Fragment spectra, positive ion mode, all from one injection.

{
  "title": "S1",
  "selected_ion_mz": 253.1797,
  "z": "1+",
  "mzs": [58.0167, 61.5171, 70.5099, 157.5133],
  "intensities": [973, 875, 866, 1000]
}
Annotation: Ion formula probably C15H25O3+. A better scan would help confirm this. Much of the strong signal is not assigned to this ion. The spectrum may be mixed. RT 171 s. Energy setting: 30.

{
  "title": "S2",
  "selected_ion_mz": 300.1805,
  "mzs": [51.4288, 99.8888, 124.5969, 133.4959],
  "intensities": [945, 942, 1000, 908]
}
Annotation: Ion formula probably C15H26NO5+. A better scan would help confirm this. Much of the strong signal is not assigned to this ion. RT 171 s. Energy setting: 30.

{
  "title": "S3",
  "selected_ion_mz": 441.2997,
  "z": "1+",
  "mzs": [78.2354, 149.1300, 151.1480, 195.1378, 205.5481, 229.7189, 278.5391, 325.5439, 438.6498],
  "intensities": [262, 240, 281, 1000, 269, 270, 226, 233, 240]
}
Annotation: Ion formula probably C28H41O4+. Much of the strong signal is not assigned to this ion. The spectrum may be mixed. RT 171 s. Energy setting: 30.

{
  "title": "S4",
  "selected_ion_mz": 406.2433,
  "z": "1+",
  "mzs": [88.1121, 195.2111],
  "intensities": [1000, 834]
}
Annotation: Ion formula probably C19H36NO8+. A better scan would help confirm this. RT 172 s. Energy setting: 30.

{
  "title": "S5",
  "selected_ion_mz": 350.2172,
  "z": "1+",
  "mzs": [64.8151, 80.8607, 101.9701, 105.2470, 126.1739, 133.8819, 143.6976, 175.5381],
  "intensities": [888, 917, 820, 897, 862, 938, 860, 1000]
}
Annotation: Ion formula probably C16H32NO7+. A better scan would help confirm this. Much of the strong signal is not assigned to this ion. RT 172 s. Energy setting: 30.

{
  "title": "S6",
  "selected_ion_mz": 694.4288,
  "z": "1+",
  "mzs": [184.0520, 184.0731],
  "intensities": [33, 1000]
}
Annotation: Ion formula probably C34H65NO11P+. This ion alone may not settle the call. RT 172 s. Energy setting: 30.

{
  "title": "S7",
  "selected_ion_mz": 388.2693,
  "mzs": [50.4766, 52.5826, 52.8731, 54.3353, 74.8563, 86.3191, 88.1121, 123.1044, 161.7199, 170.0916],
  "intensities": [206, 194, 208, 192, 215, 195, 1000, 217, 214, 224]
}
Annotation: Ion formula probably C20H38NO6+. A better scan would help confirm this. Much of the strong signal is not assigned to this ion. The spectrum may be mixed. RT 172 s. Energy setting: 30.

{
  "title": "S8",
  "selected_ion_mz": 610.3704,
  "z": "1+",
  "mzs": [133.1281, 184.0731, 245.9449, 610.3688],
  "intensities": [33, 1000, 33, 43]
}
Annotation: Probably PC 21:1;O2, C29H56NO10P, as [M+H]+. RT 173 s. Energy setting: 30.

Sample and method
Mass spectrometer: Thermo Orbitrap ID-X Tribrid
Study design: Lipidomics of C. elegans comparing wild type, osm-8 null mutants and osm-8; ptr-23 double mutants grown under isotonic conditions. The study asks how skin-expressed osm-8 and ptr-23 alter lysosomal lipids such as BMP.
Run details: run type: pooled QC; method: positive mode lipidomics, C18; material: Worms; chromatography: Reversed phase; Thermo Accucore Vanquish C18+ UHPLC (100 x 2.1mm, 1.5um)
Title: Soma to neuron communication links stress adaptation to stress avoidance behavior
